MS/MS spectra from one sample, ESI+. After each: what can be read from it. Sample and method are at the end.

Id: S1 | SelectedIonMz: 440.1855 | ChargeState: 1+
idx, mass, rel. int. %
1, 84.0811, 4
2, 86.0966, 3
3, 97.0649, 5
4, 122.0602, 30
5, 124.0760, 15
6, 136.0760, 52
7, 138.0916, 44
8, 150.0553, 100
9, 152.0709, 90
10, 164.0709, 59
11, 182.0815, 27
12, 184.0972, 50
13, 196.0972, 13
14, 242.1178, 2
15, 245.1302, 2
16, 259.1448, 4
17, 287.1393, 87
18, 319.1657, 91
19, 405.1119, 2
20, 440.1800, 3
Likely formula C20H29N3O6S ([M+H]+, ion C20H30N3O6S+). Estimated probability 0.87. RT = 223 s.
Peak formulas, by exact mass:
- m/z 97.0649 C6H9O+
- m/z 122.0602 C7H8NO+
- m/z 124.0760 C7H10NO+
- m/z 136.0760 C8H10NO+
- m/z 138.0916 C8H12NO+
- m/z 150.0553 C8H8NO2+
- m/z 152.0709 C8H10NO2+
- m/z 164.0709 C9H10NO2+
- m/z 182.0815 C9H12NO3+
- m/z 184.0972 C9H14NO3+
- m/z 196.0972 C10H14NO3+
- m/z 287.1393 C16H19N2O3+ (C4H11NO3S lost)
- m/z 319.1657 C17H23N2O4+ (C3H7NO2S lost)

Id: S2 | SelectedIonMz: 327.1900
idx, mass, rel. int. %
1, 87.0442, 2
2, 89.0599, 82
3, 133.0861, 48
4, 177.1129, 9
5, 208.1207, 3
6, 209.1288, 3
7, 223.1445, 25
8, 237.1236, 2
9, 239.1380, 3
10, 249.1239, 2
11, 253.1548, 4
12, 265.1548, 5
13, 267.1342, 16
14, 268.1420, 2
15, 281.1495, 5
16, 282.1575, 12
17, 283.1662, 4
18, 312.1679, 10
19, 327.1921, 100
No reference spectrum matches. Formula: undetermined. Low-mass fragments fit 133.0861 C6H13O3+, 89.0599 C4H9O2+. Often a marker: 133.0861 (polyethylene glycol unit), 89.0599 (polyethylene glycol unit); isomers are possible. RT = 195 s

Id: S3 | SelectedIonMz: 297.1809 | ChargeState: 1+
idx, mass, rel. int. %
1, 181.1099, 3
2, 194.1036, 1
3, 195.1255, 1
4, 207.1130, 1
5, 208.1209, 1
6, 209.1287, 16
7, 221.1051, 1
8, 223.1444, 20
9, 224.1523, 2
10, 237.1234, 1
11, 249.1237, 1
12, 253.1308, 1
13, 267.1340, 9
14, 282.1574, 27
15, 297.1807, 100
Ion formula probably C15H25N2O4+. This ion alone may not settle the call. Estimated probability 0.60. RT = 215 s.
Peak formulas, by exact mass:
- m/z 209.1287 C11H17N2O2+ (C4H8O2 lost)
- m/z 223.1444 C12H19N2O2+ (C3H6O2 lost)
- m/z 267.1340 C13H19N2O4+ (C2H6 lost)
- m/z 282.1574 C14H22N2O4+•
- m/z 297.1807 C15H25N2O4+ (precursor)

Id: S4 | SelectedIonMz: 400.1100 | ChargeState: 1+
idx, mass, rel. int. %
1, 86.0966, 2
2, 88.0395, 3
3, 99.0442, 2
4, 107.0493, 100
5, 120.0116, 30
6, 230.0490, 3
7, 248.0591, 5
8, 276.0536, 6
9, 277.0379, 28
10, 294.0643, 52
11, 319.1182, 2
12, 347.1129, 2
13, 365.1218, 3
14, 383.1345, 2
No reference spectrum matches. Tentative formulas, best first: C14H26NO8S2+ (80% of fragment height); C17H23ClN3O4S+ (83% of fragment height). If C14H26NO8S2+: assigned ions: 294.0643 C10H16NO7S+, 277.0379 C10H13O7S+, 276.0536 C10H14NO6S+, 248.0591 C9H14NO5S+, 107.0493 C7H7O+. RT = 229 s

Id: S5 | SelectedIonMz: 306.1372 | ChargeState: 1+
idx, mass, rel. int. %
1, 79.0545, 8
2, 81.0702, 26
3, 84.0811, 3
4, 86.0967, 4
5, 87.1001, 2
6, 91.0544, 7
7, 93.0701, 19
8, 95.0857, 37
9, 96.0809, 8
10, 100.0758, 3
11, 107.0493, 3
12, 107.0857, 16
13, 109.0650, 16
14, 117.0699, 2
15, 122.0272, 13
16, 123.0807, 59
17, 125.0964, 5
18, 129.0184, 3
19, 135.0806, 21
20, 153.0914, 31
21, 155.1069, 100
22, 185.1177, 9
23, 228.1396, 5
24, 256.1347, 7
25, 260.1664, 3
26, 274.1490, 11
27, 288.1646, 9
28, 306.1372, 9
Likely formula C13H23NO5S ([M+H]+, ion C13H24NO5S+). Estimated probability 0.75. RT = 219 s.
Peak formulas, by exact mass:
- m/z 79.0545 C6H7+
- m/z 81.0702 C6H9+
- m/z 86.0967 C5H12N+
- m/z 91.0544 C7H7+
- m/z 93.0701 C7H9+
- m/z 95.0857 C7H11+
- m/z 96.0809 C6H10N+
- m/z 107.0857 C8H11+ (C5H13NO5S lost)
- m/z 109.0650 C7H9O+ (C6H15NO4S lost)
- m/z 122.0272 C3H8NO2S+ (C10H16O3 lost)
- m/z 123.0807 C8H11O+ (C5H13NO4S lost)
- m/z 125.0964 C8H13O+ (C5H11NO4S lost)
- m/z 135.0806 C9H11O+ (C4H13NO4S lost)
- m/z 153.0914 C9H13O2+ (C4H11NO3S lost)
- m/z 155.1069 C9H15O2+ (C4H9NO3S lost)
- m/z 185.1177 C10H17O3+ (C3H7NO2S lost)
- m/z 306.1372 C13H24NO5S+ (precursor)

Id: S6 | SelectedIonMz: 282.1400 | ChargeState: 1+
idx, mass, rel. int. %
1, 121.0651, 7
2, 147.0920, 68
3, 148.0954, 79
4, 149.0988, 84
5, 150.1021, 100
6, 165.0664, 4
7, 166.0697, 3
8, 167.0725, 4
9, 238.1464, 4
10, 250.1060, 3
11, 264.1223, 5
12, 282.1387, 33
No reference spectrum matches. Formula: undetermined. Low-mass fragments fit 147.0920 C9H11N2+. RT = 198 s

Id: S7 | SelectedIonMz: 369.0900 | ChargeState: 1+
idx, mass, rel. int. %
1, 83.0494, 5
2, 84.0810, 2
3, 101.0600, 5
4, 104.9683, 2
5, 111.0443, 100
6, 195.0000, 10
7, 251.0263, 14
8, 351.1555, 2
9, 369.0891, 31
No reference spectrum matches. Formula: undetermined. Low-mass fragments fit 111.0443 C6H7O2+, 101.0600 C5H9O2+, 83.0494 C5H7O+. RT = 191 s

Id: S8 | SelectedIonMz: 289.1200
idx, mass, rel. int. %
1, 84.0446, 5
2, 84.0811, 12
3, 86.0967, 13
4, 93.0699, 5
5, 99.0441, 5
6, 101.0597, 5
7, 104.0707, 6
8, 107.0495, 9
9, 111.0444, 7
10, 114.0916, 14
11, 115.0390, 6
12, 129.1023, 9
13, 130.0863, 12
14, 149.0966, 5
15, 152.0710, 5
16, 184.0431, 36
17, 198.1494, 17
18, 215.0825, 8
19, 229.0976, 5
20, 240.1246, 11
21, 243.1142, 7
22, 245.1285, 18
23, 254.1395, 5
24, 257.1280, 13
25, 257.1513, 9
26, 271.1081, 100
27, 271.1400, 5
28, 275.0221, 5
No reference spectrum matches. Formula: undetermined. Low-mass fragments fit 152.0710 C8H10NO2+, 149.0966 C10H13O+, 130.0863 C6H12NO2+, 129.1023 C6H13N2O+, 115.0390 C5H7O3+, 114.0916 C6H12NO+, 111.0444 C6H7O2+, 107.0495 C7H7O+, 104.0707 C4H10NO2+, 101.0597 C5H9O2+, 99.0441 C5H7O2+, 86.0967 C5H12N+, 84.0811 C5H10N+. RT = 201 s

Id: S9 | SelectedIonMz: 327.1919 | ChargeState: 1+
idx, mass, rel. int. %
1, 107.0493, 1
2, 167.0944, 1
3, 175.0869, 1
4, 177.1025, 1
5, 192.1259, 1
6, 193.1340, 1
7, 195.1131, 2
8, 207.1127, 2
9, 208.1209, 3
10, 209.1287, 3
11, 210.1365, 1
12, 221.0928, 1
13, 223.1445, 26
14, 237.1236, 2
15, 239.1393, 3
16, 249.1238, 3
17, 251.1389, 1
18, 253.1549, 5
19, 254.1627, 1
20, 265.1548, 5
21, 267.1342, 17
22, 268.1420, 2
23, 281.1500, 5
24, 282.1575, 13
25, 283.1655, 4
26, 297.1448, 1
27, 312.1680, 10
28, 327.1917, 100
Ion formula probably C16H27N2O5+. Estimated probability 0.62. RT = 201 s.
Peak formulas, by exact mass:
- m/z 195.1131 C10H15N2O2+ (C6H12O3 lost)
- m/z 207.1127 C11H15N2O2+ (C5H12O3 lost)
- m/z 208.1209 C11H16N2O2+•
- m/z 209.1287 C11H17N2O2+ (C5H10O3 lost)
- m/z 223.1445 C12H19N2O2+ (C4H8O3 lost)
- m/z 237.1236 C12H17N2O3+ (C4H10O2 lost)
- m/z 239.1393 C12H19N2O3+ (C4H8O2 lost)
- m/z 249.1238 C13H17N2O3+ (C3H10O2 lost)
- m/z 253.1549 C13H21N2O3+ (C3H6O2 lost)
- m/z 265.1548 C14H21N2O3+ (C2H6O2 lost)
- m/z 267.1342 C13H19N2O4+ (C3H8O lost)
- m/z 281.1500 C14H21N2O4+ (C2H6O lost)
- m/z 282.1575 C14H22N2O4+•
- m/z 283.1655 C14H23N2O4+ (C2H4O lost)
- m/z 297.1448 C14H21N2O5+ (C2H6 lost)
- m/z 312.1680 C15H24N2O5+•
- m/z 327.1917 C16H27N2O5+ (precursor)

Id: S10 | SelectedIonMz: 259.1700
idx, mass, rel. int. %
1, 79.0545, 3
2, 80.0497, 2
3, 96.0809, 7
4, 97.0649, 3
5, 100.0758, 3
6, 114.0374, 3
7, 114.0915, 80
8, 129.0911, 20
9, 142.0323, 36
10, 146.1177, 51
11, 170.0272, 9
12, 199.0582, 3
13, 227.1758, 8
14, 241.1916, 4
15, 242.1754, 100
Ion formula probably C17H23O2+. Possibly formed in the source. Much of the strong signal is not assigned to this ion. RT = 207 s

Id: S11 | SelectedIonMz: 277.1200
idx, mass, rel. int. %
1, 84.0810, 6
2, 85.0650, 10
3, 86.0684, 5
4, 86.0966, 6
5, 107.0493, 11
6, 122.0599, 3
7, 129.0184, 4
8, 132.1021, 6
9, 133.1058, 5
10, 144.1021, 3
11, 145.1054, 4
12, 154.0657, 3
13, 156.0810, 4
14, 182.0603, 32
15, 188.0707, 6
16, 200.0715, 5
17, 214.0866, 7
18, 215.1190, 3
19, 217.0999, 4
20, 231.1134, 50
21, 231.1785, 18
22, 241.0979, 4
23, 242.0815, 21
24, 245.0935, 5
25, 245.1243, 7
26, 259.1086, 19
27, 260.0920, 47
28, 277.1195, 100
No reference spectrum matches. Formula: undetermined. Precursor loses H2O to 259.1086, CH2O2 to 231.1134. Low-mass fragments fit 156.0810 C11H10N+, 154.0657 C11H8N+, 144.1021 C7H14NO2+, 132.1021 C6H14NO2+, 129.0184 C5H5O4+, 122.0599 C7H8NO+, 107.0493 C7H7O+, 86.0966 C5H12N+, 85.0650 C5H9O+, 84.0810 C5H10N+. RT = 204 s

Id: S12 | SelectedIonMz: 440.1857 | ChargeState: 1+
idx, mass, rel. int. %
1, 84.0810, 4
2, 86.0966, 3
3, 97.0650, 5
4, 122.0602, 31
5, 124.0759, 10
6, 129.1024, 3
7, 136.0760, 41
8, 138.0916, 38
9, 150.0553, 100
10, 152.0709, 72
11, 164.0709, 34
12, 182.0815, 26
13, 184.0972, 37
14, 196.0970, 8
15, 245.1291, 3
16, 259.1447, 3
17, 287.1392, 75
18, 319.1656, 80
Likely formula C20H29N3O6S ([M+H]+, ion C20H30N3O6S+). Estimated probability 0.87. RT = 216 s.
Peak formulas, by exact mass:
- m/z 97.0650 C6H9O+
- m/z 122.0602 C7H8NO+
- m/z 124.0759 C7H10NO+
- m/z 136.0760 C8H10NO+
- m/z 138.0916 C8H12NO+
- m/z 150.0553 C8H8NO2+
- m/z 152.0709 C8H10NO2+
- m/z 164.0709 C9H10NO2+
- m/z 182.0815 C9H12NO3+
- m/z 184.0972 C9H14NO3+
- m/z 196.0970 C10H14NO3+
- m/z 287.1392 C16H19N2O3+ (C4H11NO3S lost)
- m/z 319.1656 C17H23N2O4+ (C3H7NO2S lost)

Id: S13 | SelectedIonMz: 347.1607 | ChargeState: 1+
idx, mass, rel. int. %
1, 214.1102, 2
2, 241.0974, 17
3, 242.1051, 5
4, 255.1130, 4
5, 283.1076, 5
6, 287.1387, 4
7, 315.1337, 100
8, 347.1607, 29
Tentatively COc1cc(-c2nc3c(n2O)C(=O)CC(C)(C)C3)cc(OC)c1OC or a related isomer (C18H22N2O5, [M+H]+). Estimated probability 0.52. RT = 227 s.
Peak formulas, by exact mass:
- m/z 241.0974 C14H13N2O2+ (C4H10O3 lost)
- m/z 283.1076 C16H15N2O3+ (C2H8O2 lost)
- m/z 315.1337 C17H19N2O4+ (CH4O lost)
- m/z 347.1607 C18H23N2O5+ (precursor)

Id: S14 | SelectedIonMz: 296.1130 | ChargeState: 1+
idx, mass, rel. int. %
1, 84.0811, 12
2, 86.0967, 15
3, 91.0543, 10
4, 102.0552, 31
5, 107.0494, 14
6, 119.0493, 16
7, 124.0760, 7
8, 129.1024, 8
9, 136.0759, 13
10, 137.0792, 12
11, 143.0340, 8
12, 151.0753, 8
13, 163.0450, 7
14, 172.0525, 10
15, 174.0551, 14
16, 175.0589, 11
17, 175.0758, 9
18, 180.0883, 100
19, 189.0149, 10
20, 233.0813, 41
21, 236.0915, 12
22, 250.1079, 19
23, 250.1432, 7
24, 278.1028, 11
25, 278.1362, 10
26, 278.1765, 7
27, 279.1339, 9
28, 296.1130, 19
Ion formula C14H18NO6+; adduct and structure open. Estimated probability 0.90. RT = 193 s.
Peak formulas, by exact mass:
- m/z 84.0811 C5H10N+
- m/z 86.0967 C5H12N+
- m/z 91.0543 C7H7+
- m/z 102.0552 C4H8NO2+ (C10H10O4 lost)
- m/z 107.0494 C7H7O+ (C7H11NO5 lost)
- m/z 119.0493 C8H7O+ (C6H11NO5 lost)
- m/z 124.0760 C7H10NO+ (C7H8O5 lost)
- m/z 136.0759 C8H10NO+ (C6H8O5 lost)
- m/z 143.0340 C6H7O4+ (C8H11NO2 lost)
- m/z 151.0753 C9H11O2+ (C5H7NO4 lost)
- m/z 174.0551 C10H8NO2+ (C4H10O4 lost)
- m/z 175.0758 C11H11O2+ (C3H7NO4 lost)
- m/z 233.0813 C13H13O4+ (CH5NO2 lost)
- m/z 236.0915 C12H14NO4+ (C2H4O2 lost)
- m/z 250.1079 C13H16NO4+ (CH2O2 lost)
- m/z 278.1028 C14H16NO5+ (H2O lost)
- m/z 296.1130 C14H18NO6+ (precursor)

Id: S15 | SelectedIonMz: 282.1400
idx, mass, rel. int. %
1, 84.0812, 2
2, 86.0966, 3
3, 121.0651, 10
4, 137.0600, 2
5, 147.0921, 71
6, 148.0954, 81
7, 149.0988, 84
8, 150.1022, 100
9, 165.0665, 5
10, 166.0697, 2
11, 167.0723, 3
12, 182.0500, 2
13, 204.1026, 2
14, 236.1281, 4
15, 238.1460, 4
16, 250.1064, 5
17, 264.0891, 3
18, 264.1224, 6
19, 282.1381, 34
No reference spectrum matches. Formula: undetermined. Low-mass fragments fit 147.0921 C9H11N2+. RT = 198 s

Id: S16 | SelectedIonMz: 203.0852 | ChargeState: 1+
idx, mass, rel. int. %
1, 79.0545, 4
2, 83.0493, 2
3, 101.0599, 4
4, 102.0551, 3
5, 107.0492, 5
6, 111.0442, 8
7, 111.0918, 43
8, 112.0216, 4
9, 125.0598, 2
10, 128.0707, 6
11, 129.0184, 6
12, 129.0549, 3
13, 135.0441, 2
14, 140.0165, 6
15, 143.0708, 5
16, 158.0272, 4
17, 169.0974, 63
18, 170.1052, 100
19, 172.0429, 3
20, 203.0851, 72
Ion formula probably C8H15N2O2S+. Estimated probability 0.72. RT = 229 s.
Peak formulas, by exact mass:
- m/z 79.0545 C6H7+ (C2H8N2O2S lost)
- m/z 107.0492 C7H7O+ (CH8N2OS lost)
- m/z 111.0442 C6H7O2+ (C2H8N2S lost)
- m/z 111.0918 C6H11N2+ (C2H4O2S lost)
- m/z 128.0707 C6H10NO2+ (C2H5NS lost)
- m/z 140.0165 C6H6NOS+ (C2H9NO lost)
- m/z 169.0974 C8H13N2O2+ (H2S lost)
- m/z 203.0851 C8H15N2O2S+ (precursor)

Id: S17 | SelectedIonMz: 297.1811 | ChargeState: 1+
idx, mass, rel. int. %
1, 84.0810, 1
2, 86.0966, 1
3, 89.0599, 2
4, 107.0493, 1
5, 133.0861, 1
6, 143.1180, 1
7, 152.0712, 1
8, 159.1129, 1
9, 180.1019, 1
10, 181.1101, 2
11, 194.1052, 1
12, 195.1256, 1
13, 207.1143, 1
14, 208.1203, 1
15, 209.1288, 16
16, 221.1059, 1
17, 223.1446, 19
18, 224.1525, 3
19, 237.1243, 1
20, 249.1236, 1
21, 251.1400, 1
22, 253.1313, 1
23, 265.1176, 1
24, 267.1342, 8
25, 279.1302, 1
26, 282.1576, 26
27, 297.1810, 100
Ion formula probably C15H25N2O4+. This ion alone may not settle the call. Estimated probability 0.55. RT = 204 s.
Peak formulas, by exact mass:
- m/z 86.0966 C5H12N+
- m/z 209.1288 C11H17N2O2+ (C4H8O2 lost)
- m/z 223.1446 C12H19N2O2+ (C3H6O2 lost)
- m/z 267.1342 C13H19N2O4+ (C2H6 lost)
- m/z 282.1576 C14H22N2O4+•
- m/z 297.1810 C15H25N2O4+ (precursor)

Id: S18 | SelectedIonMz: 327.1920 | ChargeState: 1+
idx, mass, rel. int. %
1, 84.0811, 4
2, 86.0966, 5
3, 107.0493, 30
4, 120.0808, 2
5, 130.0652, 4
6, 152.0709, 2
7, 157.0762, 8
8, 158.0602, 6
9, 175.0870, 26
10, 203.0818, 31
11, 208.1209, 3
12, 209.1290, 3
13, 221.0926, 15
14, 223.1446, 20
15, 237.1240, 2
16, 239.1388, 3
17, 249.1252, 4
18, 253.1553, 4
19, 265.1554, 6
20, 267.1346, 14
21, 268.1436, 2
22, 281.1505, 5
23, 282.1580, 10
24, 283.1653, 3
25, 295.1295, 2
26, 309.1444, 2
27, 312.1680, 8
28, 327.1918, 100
Likely calcium adduct ion: CaC10H31N4O5+. Estimated probability 0.54. RT = 207 s

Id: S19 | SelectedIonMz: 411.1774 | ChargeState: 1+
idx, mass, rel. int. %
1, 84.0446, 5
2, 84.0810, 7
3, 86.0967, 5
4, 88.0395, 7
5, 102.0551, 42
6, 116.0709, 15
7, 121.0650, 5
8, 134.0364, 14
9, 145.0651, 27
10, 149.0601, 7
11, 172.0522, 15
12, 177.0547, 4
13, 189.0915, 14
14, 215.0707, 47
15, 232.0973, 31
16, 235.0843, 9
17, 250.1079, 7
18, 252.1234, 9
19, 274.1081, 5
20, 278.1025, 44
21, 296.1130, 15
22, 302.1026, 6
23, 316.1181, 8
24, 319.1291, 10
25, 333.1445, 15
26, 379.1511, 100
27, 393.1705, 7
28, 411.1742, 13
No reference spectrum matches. Tentative formulas, best first: C19H27N2O8+ (97% of fragment height). Precursor loses CH4O to 379.1511. Low-mass fragments fit 121.0650 C8H9O+, 116.0709 C5H10NO2+, 102.0551 C4H8NO2+, 88.0395 C3H6NO2+, 84.0810 C5H10N+. RT = 200 s

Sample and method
Source given for the study: environmental samples
Acquired on: Q Exactive
Sample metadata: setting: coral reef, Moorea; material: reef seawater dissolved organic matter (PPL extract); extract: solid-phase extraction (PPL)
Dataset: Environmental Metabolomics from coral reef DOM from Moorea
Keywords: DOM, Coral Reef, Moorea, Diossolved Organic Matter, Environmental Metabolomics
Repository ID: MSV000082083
